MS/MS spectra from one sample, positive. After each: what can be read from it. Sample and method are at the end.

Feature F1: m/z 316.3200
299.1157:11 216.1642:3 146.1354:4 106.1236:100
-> Tentative composition C19H42NO2+. A better scan would help confirm this. Much of the strong signal is not assigned to this ion. Elutes at 687 s.

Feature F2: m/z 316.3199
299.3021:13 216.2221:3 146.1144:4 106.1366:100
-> Tentative composition C19H42NO2+. A better scan would help confirm this. Much of the strong signal is not assigned to this ion. Elutes at 687 s.

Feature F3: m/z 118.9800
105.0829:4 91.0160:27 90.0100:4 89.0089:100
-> Likely inorganic or metal-containing ion. A better scan would help confirm this. Elutes at 693 s.

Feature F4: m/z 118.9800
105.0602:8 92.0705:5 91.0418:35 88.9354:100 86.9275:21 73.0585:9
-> Likely inorganic or metal-containing ion. A better scan would help confirm this. Elutes at 693 s.

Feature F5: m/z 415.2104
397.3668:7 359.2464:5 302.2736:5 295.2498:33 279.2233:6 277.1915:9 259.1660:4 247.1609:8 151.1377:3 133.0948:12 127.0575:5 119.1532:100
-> Tentative composition C24H31O6+. A better scan would help confirm this. Much of the strong signal is not assigned to this ion. Elutes at 689 s.

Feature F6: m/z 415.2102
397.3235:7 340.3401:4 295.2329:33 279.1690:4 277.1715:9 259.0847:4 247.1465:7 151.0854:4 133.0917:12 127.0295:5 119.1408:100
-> Tentative composition C22H32NaO6+. A better scan would help confirm this. Much of the strong signal is not assigned to this ion. Elutes at 685 s.

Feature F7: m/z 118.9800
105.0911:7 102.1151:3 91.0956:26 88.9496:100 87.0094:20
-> Likely inorganic or metal-containing ion. A better scan would help confirm this. Elutes at 692 s.

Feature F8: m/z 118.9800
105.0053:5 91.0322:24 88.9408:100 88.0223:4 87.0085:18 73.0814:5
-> Likely inorganic or metal-containing ion. A better scan would help confirm this. Elutes at 698 s.

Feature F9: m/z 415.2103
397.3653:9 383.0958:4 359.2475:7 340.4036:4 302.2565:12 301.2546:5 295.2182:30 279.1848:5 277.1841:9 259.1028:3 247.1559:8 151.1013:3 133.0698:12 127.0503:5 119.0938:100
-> Tentative composition C24H31O6+. A better scan would help confirm this. Much of the strong signal is not assigned to this ion. Elutes at 694 s.

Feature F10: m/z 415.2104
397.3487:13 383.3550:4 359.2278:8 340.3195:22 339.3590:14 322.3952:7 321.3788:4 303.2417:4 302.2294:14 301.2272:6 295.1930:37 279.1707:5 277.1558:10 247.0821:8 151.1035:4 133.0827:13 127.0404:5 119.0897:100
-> Tentative composition C24H31O6+. A better scan would help confirm this. Much of the strong signal is not assigned to this ion. Elutes at 698 s.

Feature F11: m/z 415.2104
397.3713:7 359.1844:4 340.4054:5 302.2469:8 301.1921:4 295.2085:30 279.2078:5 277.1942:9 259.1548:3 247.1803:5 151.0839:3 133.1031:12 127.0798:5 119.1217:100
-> Tentative composition C24H31O6+. A better scan would help confirm this. Much of the strong signal is not assigned to this ion. Elutes at 689 s.

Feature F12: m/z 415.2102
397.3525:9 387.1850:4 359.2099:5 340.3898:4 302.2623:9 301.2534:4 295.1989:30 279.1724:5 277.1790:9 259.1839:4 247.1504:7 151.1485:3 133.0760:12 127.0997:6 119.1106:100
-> Tentative composition C24H31O6+. A better scan would help confirm this. Much of the strong signal is not assigned to this ion. Elutes at 690 s.

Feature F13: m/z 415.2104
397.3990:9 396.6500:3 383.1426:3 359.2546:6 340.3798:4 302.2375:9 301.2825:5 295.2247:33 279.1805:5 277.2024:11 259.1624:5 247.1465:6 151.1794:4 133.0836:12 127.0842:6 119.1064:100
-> Tentative composition C24H31O6+. A better scan would help confirm this. Elutes at 691 s.
Peak assignments: m/z 119.1064 C6H15O2+; m/z 247.1465 C19H19+

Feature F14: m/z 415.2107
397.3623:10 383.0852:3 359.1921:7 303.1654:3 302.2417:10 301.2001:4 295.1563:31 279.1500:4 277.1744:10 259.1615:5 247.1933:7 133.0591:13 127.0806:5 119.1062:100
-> Tentative composition C24H31O6+. A better scan would help confirm this. Elutes at 693 s.
Peak assignments: m/z 119.1062 C6H15O2+; m/z 295.1563 C16H23O5+

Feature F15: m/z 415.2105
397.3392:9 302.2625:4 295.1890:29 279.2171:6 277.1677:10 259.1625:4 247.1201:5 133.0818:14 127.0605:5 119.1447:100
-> Tentative composition C22H32NaO6+. A better scan would help confirm this. Much of the strong signal is not assigned to this ion. Elutes at 688 s.

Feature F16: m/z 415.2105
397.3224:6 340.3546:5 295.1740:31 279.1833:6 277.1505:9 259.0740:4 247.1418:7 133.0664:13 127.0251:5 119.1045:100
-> Tentative composition C24H31O6+. A better scan would help confirm this. Much of the strong signal is not assigned to this ion. Elutes at 684 s.

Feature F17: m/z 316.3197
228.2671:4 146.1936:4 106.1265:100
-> Tentative composition C19H42NO2+. A better scan would help confirm this. Much of the strong signal is not assigned to this ion. Elutes at 686 s.

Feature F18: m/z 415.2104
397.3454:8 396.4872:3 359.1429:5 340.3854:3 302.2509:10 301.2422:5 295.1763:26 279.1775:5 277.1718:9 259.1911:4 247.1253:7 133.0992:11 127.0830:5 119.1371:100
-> Tentative composition C24H31O6+. A better scan would help confirm this. Much of the strong signal is not assigned to this ion. Elutes at 692 s.

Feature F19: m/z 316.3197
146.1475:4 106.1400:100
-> Tentative composition C19H42NO2+. A better scan would help confirm this. Much of the strong signal is not assigned to this ion. Elutes at 685 s.

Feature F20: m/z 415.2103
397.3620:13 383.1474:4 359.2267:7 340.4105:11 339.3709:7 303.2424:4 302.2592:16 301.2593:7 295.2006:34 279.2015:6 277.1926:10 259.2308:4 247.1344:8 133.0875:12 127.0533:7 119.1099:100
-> Tentative composition C24H31O6+. A better scan would help confirm this. Much of the strong signal is not assigned to this ion. Elutes at 697 s.

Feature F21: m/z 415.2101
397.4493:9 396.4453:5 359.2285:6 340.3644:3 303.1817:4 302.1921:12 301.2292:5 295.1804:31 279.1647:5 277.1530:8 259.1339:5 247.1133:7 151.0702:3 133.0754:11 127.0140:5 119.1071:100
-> Tentative composition C24H31O6+. A better scan would help confirm this. Elutes at 695 s.
Peak assignments: m/z 119.1071 C6H15O2+; m/z 259.1339 C16H19O3+

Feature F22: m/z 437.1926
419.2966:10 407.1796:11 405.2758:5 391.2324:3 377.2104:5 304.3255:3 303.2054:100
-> Tentative composition C24H30NaO6+. Another ion of the same compound would help confirm this. Elutes at 687 s.
Peak assignments: m/z 407.1796 C23H28NaO5+

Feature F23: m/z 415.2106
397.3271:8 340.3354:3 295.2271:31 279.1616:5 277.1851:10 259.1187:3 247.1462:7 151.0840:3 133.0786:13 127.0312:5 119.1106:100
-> Tentative composition C22H32NaO6+. A better scan would help confirm this. Much of the strong signal is not assigned to this ion. Elutes at 687 s.

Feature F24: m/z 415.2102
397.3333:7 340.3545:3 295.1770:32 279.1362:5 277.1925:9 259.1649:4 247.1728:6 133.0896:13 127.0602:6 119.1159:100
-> Tentative composition C22H32NaO6+. A better scan would help confirm this. Much of the strong signal is not assigned to this ion. Elutes at 686 s.

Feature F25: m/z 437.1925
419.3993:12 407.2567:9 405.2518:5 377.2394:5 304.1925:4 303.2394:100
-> Tentative composition C24H30NaO6+. Another ion of the same compound would help confirm this. Much of the strong signal is not assigned to this ion. Elutes at 691 s.

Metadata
Instrument: LTQ Orbitrap Velos (Thermo Scientific)
Run type: pooled QC
Study: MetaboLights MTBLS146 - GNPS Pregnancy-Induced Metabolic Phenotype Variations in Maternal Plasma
Keywords: Homo sapiens
